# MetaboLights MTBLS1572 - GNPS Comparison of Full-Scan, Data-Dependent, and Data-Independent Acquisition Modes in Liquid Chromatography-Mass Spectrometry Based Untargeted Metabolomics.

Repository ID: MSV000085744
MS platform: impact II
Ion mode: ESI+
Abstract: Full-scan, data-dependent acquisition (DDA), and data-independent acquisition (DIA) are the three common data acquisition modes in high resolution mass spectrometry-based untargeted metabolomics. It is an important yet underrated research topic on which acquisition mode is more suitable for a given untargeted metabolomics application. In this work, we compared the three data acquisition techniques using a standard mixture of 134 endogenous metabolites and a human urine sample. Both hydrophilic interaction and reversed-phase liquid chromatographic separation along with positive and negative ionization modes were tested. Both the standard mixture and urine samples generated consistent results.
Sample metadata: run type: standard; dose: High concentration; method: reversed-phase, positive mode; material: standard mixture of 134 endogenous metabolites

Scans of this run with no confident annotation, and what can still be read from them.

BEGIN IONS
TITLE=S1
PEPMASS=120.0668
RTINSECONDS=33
102.0553 3
97.0290 4
88.0234 23
84.0449 2
79.0178 9
75.0628 4
74.0602 86 C3H8NO+
74.0231 9 C2H4NO2+
70.0135 2
57.0521 4
57.0331 3
56.9649 10
56.0495 100 C3H6N+
END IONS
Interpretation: Tentatively threonine, CC(O)C(N)C(=O)O (C4H9NO3, [M+H]+). Class: Carboxylic acids and derivatives.
Possible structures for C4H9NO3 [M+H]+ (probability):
  threonine, CC(O)C(N)C(=O)O, p=58%
  N-(1,1-dihydroxypropan-2-yl)formamide, CC(NC=O)C(O)O, p=4%
  N-(1,2-dihydroxypropyl)formamide, CC(O)C(O)NC=O, p=3%
  other, p=35%

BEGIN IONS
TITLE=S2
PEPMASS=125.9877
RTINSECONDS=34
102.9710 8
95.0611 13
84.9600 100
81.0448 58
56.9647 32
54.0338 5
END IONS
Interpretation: Not annotated.

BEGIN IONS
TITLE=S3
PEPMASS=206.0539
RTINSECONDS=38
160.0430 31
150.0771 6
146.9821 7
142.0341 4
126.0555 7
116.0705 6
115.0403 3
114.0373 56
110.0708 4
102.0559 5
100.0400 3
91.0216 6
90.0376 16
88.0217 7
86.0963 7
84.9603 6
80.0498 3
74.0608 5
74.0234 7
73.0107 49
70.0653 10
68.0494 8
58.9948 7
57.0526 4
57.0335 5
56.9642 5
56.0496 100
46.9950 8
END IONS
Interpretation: Composition C5H14NNaO4P+; not identified further. Another ion of the same compound would help confirm this. Some main peaks are unassigned, so the spectrum may be mixed.

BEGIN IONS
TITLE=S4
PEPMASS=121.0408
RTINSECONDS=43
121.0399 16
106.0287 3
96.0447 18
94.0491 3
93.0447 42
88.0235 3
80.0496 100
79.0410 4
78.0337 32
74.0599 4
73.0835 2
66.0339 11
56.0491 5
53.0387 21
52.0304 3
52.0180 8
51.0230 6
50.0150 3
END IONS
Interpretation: Ion C6H5N2O+, likely [M+H]+ of C6H4N2O; structure open.

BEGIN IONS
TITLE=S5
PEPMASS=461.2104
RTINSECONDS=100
313.1425 16
243.1025 8
242.0999 100
194.1036 5 C7H16NO5+
180.0884 12 C6H14NO5+
END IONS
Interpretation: Best ion formula, uncertain: C18H34N2NaO10+.

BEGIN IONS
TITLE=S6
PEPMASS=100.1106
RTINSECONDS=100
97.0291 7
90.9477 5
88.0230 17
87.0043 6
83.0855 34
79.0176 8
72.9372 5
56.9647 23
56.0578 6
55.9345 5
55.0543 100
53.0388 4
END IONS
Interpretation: By mass alone: 83.0855 C6H11+, 55.0543 C4H7+.

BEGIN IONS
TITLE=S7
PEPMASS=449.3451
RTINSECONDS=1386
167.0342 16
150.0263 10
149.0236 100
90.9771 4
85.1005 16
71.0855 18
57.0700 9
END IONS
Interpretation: By mass alone: 85.1005 C6H13+, 71.0855 C5H11+, 57.0700 C4H9+.

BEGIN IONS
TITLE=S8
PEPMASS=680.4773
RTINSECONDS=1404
665.4570 12
664.4570 49
663.4539 100 C42H64O4P+
609.3990 5
608.3948 14
607.3890 36 C38H56O4P+
553.3340 5
552.3331 22
551.3283 58 C34H48O4P+
496.2708 19
495.2643 48 C30H40O4P+
439.2032 7 C26H32O4P+
END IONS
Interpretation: Best ion formula, uncertain: C42H67NO4P+. Class: Organic phosphoric acids and derivatives.

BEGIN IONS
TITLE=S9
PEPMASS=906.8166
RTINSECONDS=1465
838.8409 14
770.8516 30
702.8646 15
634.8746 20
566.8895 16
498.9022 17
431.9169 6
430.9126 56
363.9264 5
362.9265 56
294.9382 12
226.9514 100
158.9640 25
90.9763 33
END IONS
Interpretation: Reads as salt cluster ion (C13H13O26Na14+).

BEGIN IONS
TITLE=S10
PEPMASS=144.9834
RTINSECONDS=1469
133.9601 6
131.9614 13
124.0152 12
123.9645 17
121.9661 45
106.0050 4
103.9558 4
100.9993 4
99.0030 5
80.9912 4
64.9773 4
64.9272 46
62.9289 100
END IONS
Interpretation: Likely inorganic or metal-containing ion.

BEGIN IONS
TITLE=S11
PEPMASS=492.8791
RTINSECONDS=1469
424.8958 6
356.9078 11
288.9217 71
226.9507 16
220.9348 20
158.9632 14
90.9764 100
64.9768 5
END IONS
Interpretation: Likely inorganic or metal-containing ion.

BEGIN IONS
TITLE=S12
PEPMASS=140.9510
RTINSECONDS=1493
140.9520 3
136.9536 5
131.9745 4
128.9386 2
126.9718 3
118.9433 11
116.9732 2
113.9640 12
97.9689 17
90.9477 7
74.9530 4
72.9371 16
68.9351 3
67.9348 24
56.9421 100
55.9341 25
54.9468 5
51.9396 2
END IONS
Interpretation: Likely inorganic or metal-containing ion.
